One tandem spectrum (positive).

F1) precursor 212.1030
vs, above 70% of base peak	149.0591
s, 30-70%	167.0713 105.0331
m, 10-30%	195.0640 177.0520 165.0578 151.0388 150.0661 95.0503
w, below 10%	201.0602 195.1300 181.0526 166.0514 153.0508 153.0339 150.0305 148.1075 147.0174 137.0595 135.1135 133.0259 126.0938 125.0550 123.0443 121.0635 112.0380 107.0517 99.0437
Main product ions: 151.0388 C8H7O3+, 150.0661 C7H8N3O+, 123.0443 C7H7O2+, 105.0331 C7H5O+. Ion C9H14N3O3+, likely [M+H]+ of C9H13N3O3; structure open. It comes off at 51 s.

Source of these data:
Organism or sample type: Homo sapiens
Instrument: maXis
Material: feces
Title: Danone fermentation study
Tags: fecal, fermentation, fermented foods
